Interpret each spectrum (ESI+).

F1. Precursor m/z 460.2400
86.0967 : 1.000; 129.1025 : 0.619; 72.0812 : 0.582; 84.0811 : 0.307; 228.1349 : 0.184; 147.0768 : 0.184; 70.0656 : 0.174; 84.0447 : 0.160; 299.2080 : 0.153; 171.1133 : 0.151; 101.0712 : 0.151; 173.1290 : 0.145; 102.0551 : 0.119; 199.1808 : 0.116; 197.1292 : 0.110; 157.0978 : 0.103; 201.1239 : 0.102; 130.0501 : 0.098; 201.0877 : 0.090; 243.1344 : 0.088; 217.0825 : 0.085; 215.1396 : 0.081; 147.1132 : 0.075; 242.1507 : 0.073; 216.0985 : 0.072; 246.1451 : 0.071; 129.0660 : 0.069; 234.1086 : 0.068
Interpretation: C19H34N5O8+; most likely C19H33N5O8 as [M+H]+. No structure assigned. (p = 0.84). Retention time: 61 s.
Annotated peaks: 299.2080 C14H27N4O3+ loss of C5H7NO5; 246.1451 C10H20N3O4+; 243.1344 C11H19N2O4+; 242.1507 C11H20N3O3+; 234.1086 C8H16N3O5+; 228.1349 C10H18N3O3+; 217.0825 C8H13N2O5+; 216.0985 C8H14N3O4+; 215.1396 C10H19N2O3+; 201.1239 C9H17N2O3+; 201.0877 C8H13N2O4+; 199.1808 C11H23N2O+; 197.1292 C10H17N2O2+; 173.1290 C8H17N2O2+; 171.1133 C8H15N2O2+; 157.0978 C7H13N2O2+; 147.1132 C6H15N2O2+; 147.0768 C5H11N2O3+; 130.0501 C5H8NO3+; 129.0660 C5H9N2O2+; 102.0551 C4H8NO2+; 101.0712 C4H9N2O+; 86.0967 C5H12N+; 84.0811 C5H10N+; 84.0447 C4H6NO+; 72.0812 C4H10N+; 70.0656 C4H8N+

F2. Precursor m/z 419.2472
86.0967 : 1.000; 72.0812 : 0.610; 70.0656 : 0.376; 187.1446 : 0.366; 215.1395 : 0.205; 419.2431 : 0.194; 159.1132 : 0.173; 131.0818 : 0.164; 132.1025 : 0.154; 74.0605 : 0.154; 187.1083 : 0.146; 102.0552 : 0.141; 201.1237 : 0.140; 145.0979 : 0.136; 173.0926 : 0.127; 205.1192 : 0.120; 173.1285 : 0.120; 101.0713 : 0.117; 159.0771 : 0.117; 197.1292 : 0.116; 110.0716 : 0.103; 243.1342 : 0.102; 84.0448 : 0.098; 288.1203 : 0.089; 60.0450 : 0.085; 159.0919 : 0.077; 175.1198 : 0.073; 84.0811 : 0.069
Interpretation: By mass alone: 173.0926 C7H13N2O3+, 159.1132 C7H15N2O2+, 159.0919 C10H11N2+, 159.0771 C6H11N2O3+, 145.0979 C6H13N2O2+, 132.1025 C6H14NO2+, 131.0818 C5H11N2O2+, 110.0716 C5H8N3+, 102.0552 C4H8NO2+, 101.0713 C4H9N2O+, 86.0967 C5H12N+, 84.0811 C5H10N+, 84.0448 C4H6NO+, 74.0605 C3H8NO+, 72.0812 C4H10N+, 70.0656 C4H8N+, 60.0450 C2H6NO+. Retention time: 64 s.

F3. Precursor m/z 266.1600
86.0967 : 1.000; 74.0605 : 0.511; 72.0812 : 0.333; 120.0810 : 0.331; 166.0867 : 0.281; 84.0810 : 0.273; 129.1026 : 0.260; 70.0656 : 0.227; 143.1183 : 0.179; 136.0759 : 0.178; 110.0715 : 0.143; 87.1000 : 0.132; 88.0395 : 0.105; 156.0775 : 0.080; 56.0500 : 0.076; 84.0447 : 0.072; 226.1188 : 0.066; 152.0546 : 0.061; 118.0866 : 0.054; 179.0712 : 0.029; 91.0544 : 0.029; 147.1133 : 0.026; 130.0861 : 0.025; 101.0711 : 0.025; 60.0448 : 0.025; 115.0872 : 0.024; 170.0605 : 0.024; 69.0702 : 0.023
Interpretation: Formula candidates: C11H24NO6+ 0.52. Neutral losses: C6H12O6 to 86.0967. By mass alone: 118.0866 C5H12NO2+, 88.0395 C3H6NO2+, 86.0967 C5H12N+, 84.0810 C5H10N+, 74.0605 C3H8NO+, 72.0812 C4H10N+, 70.0656 C4H8N+, 56.0500 C3H6N+. Retention time: 61 s.

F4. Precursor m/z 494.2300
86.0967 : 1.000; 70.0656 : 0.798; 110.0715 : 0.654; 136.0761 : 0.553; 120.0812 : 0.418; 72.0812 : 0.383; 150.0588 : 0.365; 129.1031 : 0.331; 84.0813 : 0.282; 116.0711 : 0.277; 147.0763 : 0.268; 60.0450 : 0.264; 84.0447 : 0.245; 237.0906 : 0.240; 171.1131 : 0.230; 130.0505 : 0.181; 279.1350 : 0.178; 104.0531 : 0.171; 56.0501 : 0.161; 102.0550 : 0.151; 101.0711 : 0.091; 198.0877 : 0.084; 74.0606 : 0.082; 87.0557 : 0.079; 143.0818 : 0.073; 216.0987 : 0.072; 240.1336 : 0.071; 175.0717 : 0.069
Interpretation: By mass alone: 171.1131 C8H15N2O2+, 147.0763 C5H11N2O3+, 143.0818 C6H11N2O2+, 136.0761 C8H10NO+, 130.0505 C5H8NO3+, 120.0812 C8H10N+, 116.0711 C5H10NO2+, 110.0715 C5H8N3+, 102.0550 C4H8NO2+, 101.0711 C4H9N2O+, 87.0557 C3H7N2O+, 86.0967 C5H12N+, 84.0813 C5H10N+, 84.0447 C4H6NO+, 74.0606 C3H8NO+, 72.0812 C4H10N+, 70.0656 C4H8N+, 60.0450 C2H6NO+, 56.0501 C3H6N+. Retention time: 62 s.

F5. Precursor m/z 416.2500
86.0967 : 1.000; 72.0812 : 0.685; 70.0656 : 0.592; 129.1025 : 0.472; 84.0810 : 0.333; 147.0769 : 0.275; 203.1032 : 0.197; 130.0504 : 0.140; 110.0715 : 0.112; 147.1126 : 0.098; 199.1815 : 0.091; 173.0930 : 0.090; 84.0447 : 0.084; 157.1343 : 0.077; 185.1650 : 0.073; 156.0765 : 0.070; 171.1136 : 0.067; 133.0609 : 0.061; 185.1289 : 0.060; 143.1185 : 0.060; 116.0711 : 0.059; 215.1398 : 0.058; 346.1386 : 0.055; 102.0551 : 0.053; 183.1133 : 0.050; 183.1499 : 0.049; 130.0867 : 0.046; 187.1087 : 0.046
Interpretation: C18H34N5O6+; most likely C18H33N5O6 as [M+H]+. No structure assigned. (p = 0.89). Retention time: 65 s.
Annotated peaks: 215.1398 C10H19N2O3+; 203.1032 C8H15N2O4+; 199.1815 C11H23N2O+; 187.1087 C8H15N2O3+; 185.1650 C10H21N2O+; 185.1289 C9H17N2O2+; 183.1499 C10H19N2O+; 183.1133 C9H15N2O2+; 173.0930 C7H13N2O3+; 171.1136 C8H15N2O2+; 157.1343 C8H17N2O+; 156.0765 C6H10N3O2+; 147.1126 C6H15N2O2+; 147.0769 C5H11N2O3+; 143.1185 C7H15N2O+; 133.0609 C4H9N2O3+; 130.0867 C6H12NO2+; 130.0504 C5H8NO3+; 116.0711 C5H10NO2+; 110.0715 C5H8N3+; 102.0551 C4H8NO2+; 86.0967 C5H12N+; 84.0810 C5H10N+; 84.0447 C4H6NO+; 72.0812 C4H10N+; 70.0656 C4H8N+

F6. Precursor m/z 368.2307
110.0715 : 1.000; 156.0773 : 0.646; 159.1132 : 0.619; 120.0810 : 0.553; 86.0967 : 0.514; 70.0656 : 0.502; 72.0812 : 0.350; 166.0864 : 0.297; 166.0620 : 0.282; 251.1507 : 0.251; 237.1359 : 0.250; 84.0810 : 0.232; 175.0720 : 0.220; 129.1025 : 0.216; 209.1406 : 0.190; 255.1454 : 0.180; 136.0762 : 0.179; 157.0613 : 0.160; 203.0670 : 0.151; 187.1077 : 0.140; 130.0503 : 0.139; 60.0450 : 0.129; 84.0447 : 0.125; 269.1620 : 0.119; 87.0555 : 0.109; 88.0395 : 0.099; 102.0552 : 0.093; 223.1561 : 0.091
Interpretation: C17H30N5O4+; most likely C17H29N5O4 as [M+H]+. No structure assigned. (p = 0.77). Retention time: 60 s.
Annotated peaks: 269.1620 C12H21N4O3+ loss of C5H9NO; 255.1454 C11H19N4O3+ loss of C6H11NO; 251.1507 C12H19N4O2+ loss of C5H11NO2; 237.1359 C11H17N4O2+ loss of C6H13NO2; 223.1561 C11H19N4O+ loss of C6H11NO3; 209.1406 C10H17N4O+ loss of C7H13NO3; 187.1077 C8H15N2O3+ loss of C9H15N3O; 175.0720 C6H11N2O4+ loss of C11H19N3; 166.0864 C9H12NO2+; 166.0620 C7H8N3O2+; 159.1132 C7H15N2O2+; 157.0613 C6H9N2O3+; 156.0773 C6H10N3O2+; 136.0762 C8H10NO+; 130.0503 C5H8NO3+; 120.0810 C8H10N+; 110.0715 C5H8N3+; 102.0552 C4H8NO2+; 88.0395 C3H6NO2+; 87.0555 C3H7N2O+; 86.0967 C5H12N+; 84.0810 C5H10N+; 84.0447 C4H6NO+; 72.0812 C4H10N+; 70.0656 C4H8N+; 60.0450 C2H6NO+

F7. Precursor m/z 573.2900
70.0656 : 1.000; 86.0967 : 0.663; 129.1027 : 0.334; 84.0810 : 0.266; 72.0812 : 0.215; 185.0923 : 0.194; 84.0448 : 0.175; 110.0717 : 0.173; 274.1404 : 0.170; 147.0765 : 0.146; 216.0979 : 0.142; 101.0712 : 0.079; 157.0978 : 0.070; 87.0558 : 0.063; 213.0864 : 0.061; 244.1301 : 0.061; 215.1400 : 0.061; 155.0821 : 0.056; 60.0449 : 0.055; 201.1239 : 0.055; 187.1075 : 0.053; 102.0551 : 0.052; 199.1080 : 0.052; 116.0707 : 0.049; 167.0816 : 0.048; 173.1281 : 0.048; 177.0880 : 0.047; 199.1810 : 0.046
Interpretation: By mass alone: 157.0978 C7H13N2O2+, 155.0821 C7H11N2O2+, 147.0765 C5H11N2O3+, 110.0717 C5H8N3+, 102.0551 C4H8NO2+, 101.0712 C4H9N2O+, 87.0558 C3H7N2O+, 86.0967 C5H12N+, 84.0810 C5H10N+, 84.0448 C4H6NO+, 72.0812 C4H10N+, 70.0656 C4H8N+, 60.0449 C2H6NO+. Retention time: 63 s.

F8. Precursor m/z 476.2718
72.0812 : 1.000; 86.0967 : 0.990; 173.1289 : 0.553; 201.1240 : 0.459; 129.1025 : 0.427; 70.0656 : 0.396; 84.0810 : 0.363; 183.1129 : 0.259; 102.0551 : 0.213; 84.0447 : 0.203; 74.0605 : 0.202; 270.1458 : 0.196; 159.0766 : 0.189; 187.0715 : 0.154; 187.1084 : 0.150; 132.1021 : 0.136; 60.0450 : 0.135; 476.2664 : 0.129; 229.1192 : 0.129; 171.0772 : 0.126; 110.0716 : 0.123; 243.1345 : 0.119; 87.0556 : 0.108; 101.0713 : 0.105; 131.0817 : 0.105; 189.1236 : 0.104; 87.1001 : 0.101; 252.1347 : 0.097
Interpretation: Tentative composition C20H38N5O8+. (p = 0.58). Retention time: 63 s.
Annotated peaks: 270.1458 C12H20N3O4+; 252.1347 C12H18N3O3+; 243.1345 C11H19N2O4+; 229.1192 C10H17N2O4+; 201.1240 C9H17N2O3+; 189.1236 C8H17N2O3+; 187.1084 C8H15N2O3+; 187.0715 C7H11N2O4+; 183.1129 C9H15N2O2+; 173.1289 C8H17N2O2+; 171.0772 C7H11N2O3+; 159.0766 C6H11N2O3+; 132.1021 C6H14NO2+; 131.0817 C5H11N2O2+; 110.0716 C5H8N3+; 102.0551 C4H8NO2+; 101.0713 C4H9N2O+; 87.0556 C3H7N2O+; 86.0967 C5H12N+; 84.0810 C5H10N+; 84.0447 C4H6NO+; 74.0605 C3H8NO+; 72.0812 C4H10N+; 70.0656 C4H8N+; 60.0450 C2H6NO+

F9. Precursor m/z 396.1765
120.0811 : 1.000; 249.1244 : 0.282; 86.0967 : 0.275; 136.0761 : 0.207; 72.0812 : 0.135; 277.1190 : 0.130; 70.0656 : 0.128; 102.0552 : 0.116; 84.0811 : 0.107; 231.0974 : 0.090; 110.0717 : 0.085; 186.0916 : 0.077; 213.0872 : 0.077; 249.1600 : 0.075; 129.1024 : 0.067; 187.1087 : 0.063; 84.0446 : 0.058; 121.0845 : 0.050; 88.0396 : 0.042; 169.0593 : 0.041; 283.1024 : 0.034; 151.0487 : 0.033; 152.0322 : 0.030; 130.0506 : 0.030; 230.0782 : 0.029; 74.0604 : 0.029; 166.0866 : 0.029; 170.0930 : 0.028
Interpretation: Tentatively Phe-Glu-Thr, CC(O)C(NC(=O)C(CCC(=O)O)NC(=O)C(N)Cc1ccccc1)C(=O)O or a related isomer (C18H25N3O7, [M+H]+). (p = 0.52). Retention time: 61 s.
Annotated peaks: 277.1190 C14H17N2O4+ loss of C4H9NO3; 249.1600 C14H21N2O2+ loss of C4H5NO5; 249.1244 C13H17N2O3+ loss of C5H9NO4; 231.0974 C9H15N2O5+ loss of C9H11NO2; 213.0872 C9H13N2O4+ loss of C9H13NO3; 187.1087 C8H15N2O3+; 186.0916 C12H12NO+; 136.0761 C8H10NO+; 120.0811 C8H10N+; 110.0717 C5H8N3+; 102.0552 C4H8NO2+; 88.0396 C3H6NO2+; 86.0967 C5H12N+; 84.0811 C5H10N+; 84.0446 C4H6NO+; 72.0812 C4H10N+; 70.0656 C4H8N+
Chance of each structure for C18H25N3O7 [M+H]+: Phe-Glu-Thr, CC(O)C(NC(=O)C(CCC(=O)O)NC(=O)C(N)Cc1ccccc1)C(=O)O: 40%; Glu-Phe-Thr, CC(O)C(NC(=O)C(Cc1ccccc1)NC(=O)C(N)CCC(=O)O)C(=O)O: 20%; not listed: 40%

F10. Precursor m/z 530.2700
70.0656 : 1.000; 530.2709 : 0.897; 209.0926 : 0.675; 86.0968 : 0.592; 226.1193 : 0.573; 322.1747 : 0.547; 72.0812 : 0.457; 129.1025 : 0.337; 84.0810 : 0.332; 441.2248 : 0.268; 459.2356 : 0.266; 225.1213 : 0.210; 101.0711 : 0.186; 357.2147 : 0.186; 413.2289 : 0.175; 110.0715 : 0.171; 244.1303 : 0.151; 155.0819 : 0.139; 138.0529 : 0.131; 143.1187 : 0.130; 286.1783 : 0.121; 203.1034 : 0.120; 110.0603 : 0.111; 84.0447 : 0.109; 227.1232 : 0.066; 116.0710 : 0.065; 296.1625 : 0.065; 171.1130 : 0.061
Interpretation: C23H37N7NaO6+; most likely C23H37N7O6 as [M+Na]+. No structure assigned. (p = 0.80). Retention time: 61 s.
Annotated peaks: 530.2709 C23H37N7NaO6+ (precursor); 459.2356 C22H31N6O5+ loss of CH6NNaO; 226.1193 C10H16N3O3+; 225.1213 C9H18N2NaO3+; 209.0926 C10H13N2O3+; 203.1034 C8H15N2O4+; 171.1130 C8H15N2O2+; 155.0819 C7H11N2O2+; 143.1187 C7H15N2O+; 116.0710 C5H10NO2+; 110.0715 C5H8N3+; 110.0603 C6H8NO+; 101.0711 C4H9N2O+; 86.0968 C5H12N+; 84.0810 C5H10N+; 84.0447 C4H6NO+; 72.0812 C4H10N+; 70.0656 C4H8N+
Chance of each structure for C23H37N7O6 [M+Na]+: CC(C)CC(NC(=O)C(C)N)C(=O)N1CCCC1C(=O)NC(Cc1c[nH]cn1)C(=O)NC(C)C(=O)O: 7%; CCC(C)C(N)C(=O)NC(C)C(=O)N1CCCC1C(=O)NC(Cc1cnc[nH]1)C(=O)NC(C)C(=O)O (in silico): 4%; CCC(C)C(NC(=O)C1CCCN1C(=O)C(C)NC(=O)C(N)Cc1cnc[nH]1)C(=O)NC(C)C(=O)O (in silico): 3%; not listed: 86%

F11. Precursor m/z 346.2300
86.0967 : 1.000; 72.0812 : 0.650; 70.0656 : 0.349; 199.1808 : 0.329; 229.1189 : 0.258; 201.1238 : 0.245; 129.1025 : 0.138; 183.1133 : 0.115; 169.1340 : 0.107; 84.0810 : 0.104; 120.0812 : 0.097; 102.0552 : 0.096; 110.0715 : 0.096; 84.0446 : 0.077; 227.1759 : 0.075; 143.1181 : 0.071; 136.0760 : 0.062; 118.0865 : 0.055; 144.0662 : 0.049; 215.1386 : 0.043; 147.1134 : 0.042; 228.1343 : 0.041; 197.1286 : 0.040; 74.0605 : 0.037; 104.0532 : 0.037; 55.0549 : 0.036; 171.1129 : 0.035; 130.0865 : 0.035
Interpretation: By mass alone: 143.1181 C7H15N2O+, 136.0760 C8H10NO+, 120.0812 C8H10N+, 118.0865 C5H12NO2+, 110.0715 C5H8N3+, 102.0552 C4H8NO2+, 86.0967 C5H12N+, 84.0810 C5H10N+, 84.0446 C4H6NO+, 72.0812 C4H10N+, 70.0656 C4H8N+. Retention time: 66 s.

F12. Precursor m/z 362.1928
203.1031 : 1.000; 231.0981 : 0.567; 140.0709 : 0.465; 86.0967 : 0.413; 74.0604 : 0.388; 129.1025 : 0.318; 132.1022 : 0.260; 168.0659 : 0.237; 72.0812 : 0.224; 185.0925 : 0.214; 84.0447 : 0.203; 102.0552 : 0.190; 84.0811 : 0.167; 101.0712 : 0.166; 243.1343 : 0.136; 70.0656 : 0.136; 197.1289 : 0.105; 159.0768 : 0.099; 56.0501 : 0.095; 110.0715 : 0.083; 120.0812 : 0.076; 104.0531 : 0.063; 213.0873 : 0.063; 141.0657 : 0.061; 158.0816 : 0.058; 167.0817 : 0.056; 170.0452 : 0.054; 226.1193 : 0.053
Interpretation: Tentatively Thr-Glu-Ile, CCC(C)C(NC(=O)C(CCC(=O)O)NC(=O)C(N)C(C)O)C(=O)O or a related isomer (C15H27N3O7, [M+H]+). Likely class: Polypeptides. (p = 0.51). Retention time: 60 s.
Annotated peaks: 243.1343 C11H19N2O4+ loss of C4H9NO3; 231.0981 C9H15N2O5+ loss of C6H13NO2; 226.1193 C10H16N3O3+ loss of C5H12O4; 213.0873 C9H13N2O4+ loss of C6H15NO3; 203.1031 C8H15N2O4+ loss of C7H13NO3; 197.1289 C10H17N2O2+ loss of C5H11NO5; 185.0925 C8H13N2O3+ loss of C7H15NO4; 170.0452 C7H8NO4+ loss of C8H20N2O3; 168.0659 C8H10NO3+ loss of C7H18N2O4; 167.0817 C8H11N2O2+ loss of C7H17NO5; 159.0768 C6H11N2O3+; 158.0816 C7H12NO3+; 141.0657 C6H9N2O2+; 140.0709 C7H10NO2+; 132.1022 C6H14NO2+; 120.0812 C8H10N+; 110.0715 C5H8N3+; 102.0552 C4H8NO2+; 101.0712 C4H9N2O+; 86.0967 C5H12N+; 84.0811 C5H10N+; 84.0447 C4H6NO+; 74.0604 C3H8NO+; 72.0812 C4H10N+; 70.0656 C4H8N+; 56.0501 C3H6N+
Chance of each structure for C15H27N3O7 [M+H]+: Thr-Glu-Leu, CC(C)CC(NC(=O)C(CCC(=O)O)NC(=O)C(N)C(C)O)C(=O)O: 25%; Thr-Glu-Ile, CCC(C)C(NC(=O)C(CCC(=O)O)NC(=O)C(N)C(C)O)C(=O)O: 9%; not listed: 66%

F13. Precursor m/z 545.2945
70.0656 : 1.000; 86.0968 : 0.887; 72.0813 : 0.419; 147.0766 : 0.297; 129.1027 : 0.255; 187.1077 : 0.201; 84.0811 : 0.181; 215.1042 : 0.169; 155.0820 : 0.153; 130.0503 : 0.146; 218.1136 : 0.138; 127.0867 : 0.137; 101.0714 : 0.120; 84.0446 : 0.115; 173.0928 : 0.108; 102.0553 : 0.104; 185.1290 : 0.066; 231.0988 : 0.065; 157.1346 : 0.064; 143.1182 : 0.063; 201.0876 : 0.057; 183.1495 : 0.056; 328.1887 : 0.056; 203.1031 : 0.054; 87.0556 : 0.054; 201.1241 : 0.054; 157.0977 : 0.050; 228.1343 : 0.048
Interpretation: C23H41N6O9+; most likely C23H40N6O9 as [M+H]+. No structure assigned. This scan alone may not settle the call. (p = 0.85). Retention time: 65 s.
Annotated peaks: 228.1343 C10H18N3O3+; 218.1136 C8H16N3O4+; 215.1042 C10H11N6+; 203.1031 C8H15N2O4+; 201.1241 C9H17N2O3+; 201.0876 C8H13N2O4+; 187.1077 C8H15N2O3+; 185.1290 C9H17N2O2+; 183.1495 C10H19N2O+; 173.0928 C7H13N2O3+; 157.1346 C8H17N2O+; 157.0977 C7H13N2O2+; 155.0820 C7H11N2O2+; 147.0766 C5H11N2O3+; 143.1182 C7H15N2O+; 130.0503 C5H8NO3+; 127.0867 C6H11N2O+; 102.0553 C4H8NO2+; 101.0714 C4H9N2O+; 87.0556 C3H7N2O+; 86.0968 C5H12N+; 84.0811 C5H10N+; 84.0446 C4H6NO+; 72.0813 C4H10N+; 70.0656 C4H8N+

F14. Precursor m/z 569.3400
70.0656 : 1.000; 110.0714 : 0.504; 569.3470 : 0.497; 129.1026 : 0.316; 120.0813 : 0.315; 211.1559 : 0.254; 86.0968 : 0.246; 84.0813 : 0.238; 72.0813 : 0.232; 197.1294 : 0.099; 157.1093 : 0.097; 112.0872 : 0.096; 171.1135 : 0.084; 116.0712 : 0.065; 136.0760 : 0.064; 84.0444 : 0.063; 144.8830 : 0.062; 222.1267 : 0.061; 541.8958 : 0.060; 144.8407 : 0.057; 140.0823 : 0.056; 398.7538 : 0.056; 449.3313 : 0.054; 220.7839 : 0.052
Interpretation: C25H45N8O7+; most likely C25H44N8O7 as [M+H]+. No structure assigned. (p = 0.76). Retention time: 64 s.
Annotated peaks: 569.3470 C25H45N8O7+ (precursor); 211.1559 C10H19N4O+; 197.1294 C10H17N2O2+; 171.1135 C8H15N2O2+; 157.1093 C6H13N4O+; 140.0823 C6H10N3O+; 136.0760 C8H10NO+; 120.0813 C8H10N+; 116.0712 C5H10NO2+; 112.0872 C5H10N3+; 110.0714 C5H8N3+; 86.0968 C5H12N+; 84.0813 C5H10N+; 84.0444 C4H6NO+; 72.0813 C4H10N+; 70.0656 C4H8N+

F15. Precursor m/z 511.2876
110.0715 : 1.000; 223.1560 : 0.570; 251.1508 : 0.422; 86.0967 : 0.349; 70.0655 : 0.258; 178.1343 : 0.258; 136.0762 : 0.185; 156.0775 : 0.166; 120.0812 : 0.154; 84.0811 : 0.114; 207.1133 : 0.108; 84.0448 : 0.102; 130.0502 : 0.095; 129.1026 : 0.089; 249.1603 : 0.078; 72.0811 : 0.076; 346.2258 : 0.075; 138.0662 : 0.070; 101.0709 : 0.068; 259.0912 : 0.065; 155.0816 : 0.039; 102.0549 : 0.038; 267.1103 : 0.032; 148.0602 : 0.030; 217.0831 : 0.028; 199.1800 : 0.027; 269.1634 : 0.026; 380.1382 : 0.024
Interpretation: Formula candidates: C23H39N6O7+ 0.28. By mass alone: 138.0662 C6H8N3O+, 136.0762 C8H10NO+, 130.0502 C5H8NO3+, 120.0812 C8H10N+, 110.0715 C5H8N3+, 101.0709 C4H9N2O+, 86.0967 C5H12N+, 84.0811 C5H10N+, 84.0448 C4H6NO+, 72.0811 C4H10N+, 70.0655 C4H8N+. Retention time: 65 s.

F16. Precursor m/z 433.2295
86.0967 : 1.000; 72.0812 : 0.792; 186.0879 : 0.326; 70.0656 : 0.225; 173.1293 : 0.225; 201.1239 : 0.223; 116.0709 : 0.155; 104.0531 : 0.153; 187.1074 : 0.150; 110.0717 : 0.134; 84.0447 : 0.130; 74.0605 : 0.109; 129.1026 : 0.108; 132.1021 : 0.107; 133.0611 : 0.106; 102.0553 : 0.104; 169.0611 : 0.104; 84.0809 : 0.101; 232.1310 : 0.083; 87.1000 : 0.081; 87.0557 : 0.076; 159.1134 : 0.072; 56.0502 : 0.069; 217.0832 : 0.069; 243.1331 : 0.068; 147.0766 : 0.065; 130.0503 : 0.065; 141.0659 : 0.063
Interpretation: C18H33N4O8+; most likely C18H32N4O8 as [M+H]+. No structure assigned. (p = 0.86). Retention time: 63 s.
Annotated peaks: 217.0832 C8H13N2O5+; 201.1239 C9H17N2O3+; 187.1074 C8H15N2O3+; 186.0879 C7H12N3O3+; 173.1293 C8H17N2O2+; 169.0611 C7H9N2O3+; 159.1134 C7H15N2O2+; 147.0766 C5H11N2O3+; 141.0659 C6H9N2O2+; 133.0611 C4H9N2O3+; 132.1021 C6H14NO2+; 130.0503 C5H8NO3+; 116.0709 C5H10NO2+; 110.0717 C5H8N3+; 102.0553 C4H8NO2+; 87.0557 C3H7N2O+; 86.0967 C5H12N+; 84.0809 C5H10N+; 84.0447 C4H6NO+; 74.0605 C3H8NO+; 72.0812 C4H10N+; 70.0656 C4H8N+; 56.0502 C3H6N+

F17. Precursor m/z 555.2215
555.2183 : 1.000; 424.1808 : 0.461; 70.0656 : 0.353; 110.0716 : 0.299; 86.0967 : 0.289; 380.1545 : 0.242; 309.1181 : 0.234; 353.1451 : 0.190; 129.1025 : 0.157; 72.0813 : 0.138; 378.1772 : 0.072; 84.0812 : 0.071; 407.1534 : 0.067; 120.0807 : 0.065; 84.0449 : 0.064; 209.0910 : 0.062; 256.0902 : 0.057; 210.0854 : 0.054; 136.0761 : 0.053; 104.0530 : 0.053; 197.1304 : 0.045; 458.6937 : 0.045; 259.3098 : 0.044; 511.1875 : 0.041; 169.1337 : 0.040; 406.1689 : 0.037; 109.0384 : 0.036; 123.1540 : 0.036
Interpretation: By mass alone: 169.1337 C9H17N2O+, 136.0761 C8H10NO+, 120.0807 C8H10N+, 110.0716 C5H8N3+, 86.0967 C5H12N+, 84.0812 C5H10N+, 84.0449 C4H6NO+, 72.0813 C4H10N+, 70.0656 C4H8N+. Retention time: 63 s.

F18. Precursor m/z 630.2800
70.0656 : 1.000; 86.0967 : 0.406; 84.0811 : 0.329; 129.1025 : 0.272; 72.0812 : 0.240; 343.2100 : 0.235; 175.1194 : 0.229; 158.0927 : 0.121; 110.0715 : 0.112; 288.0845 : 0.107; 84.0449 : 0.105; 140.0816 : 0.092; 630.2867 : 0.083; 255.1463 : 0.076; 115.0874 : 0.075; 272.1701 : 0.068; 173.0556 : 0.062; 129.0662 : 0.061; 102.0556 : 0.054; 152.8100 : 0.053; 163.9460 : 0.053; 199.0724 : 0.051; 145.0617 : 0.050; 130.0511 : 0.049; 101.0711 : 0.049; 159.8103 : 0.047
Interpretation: By mass alone: 173.0556 C6H9N2O4+, 158.0927 C6H12N3O2+, 140.0816 C6H10N3O+, 129.0662 C5H9N2O2+, 115.0874 C5H11N2O+, 110.0715 C5H8N3+, 102.0556 C4H8NO2+, 86.0967 C5H12N+, 84.0811 C5H10N+, 84.0449 C4H6NO+, 72.0812 C4H10N+, 70.0656 C4H8N+. Retention time: 60 s.

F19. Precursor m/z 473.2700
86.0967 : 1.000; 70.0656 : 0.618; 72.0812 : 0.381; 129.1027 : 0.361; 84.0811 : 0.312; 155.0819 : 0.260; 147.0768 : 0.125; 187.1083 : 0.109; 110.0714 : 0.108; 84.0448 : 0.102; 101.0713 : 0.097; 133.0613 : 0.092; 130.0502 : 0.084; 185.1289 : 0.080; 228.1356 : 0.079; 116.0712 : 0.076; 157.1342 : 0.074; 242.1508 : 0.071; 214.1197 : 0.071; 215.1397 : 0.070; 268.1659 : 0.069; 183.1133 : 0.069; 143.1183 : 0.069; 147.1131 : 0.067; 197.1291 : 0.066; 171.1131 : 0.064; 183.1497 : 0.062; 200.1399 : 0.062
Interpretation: By mass alone: 171.1131 C8H15N2O2+, 157.1342 C8H17N2O+, 155.0819 C7H11N2O2+, 147.1131 C6H15N2O2+, 147.0768 C5H11N2O3+, 143.1183 C7H15N2O+, 130.0502 C5H8NO3+, 116.0712 C5H10NO2+, 110.0714 C5H8N3+, 101.0713 C4H9N2O+, 86.0967 C5H12N+, 84.0811 C5H10N+, 84.0448 C4H6NO+, 72.0812 C4H10N+, 70.0656 C4H8N+. Retention time: 62 s.

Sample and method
Species: Mus musculus
Instrument: Q Exactive
Sample metadata: method: reverse phase C18, positive ESI, Q Exactive; extract: methanol-water (1:1); material: duodenum
Data set: ABX 3D Mouse Plates 1-16
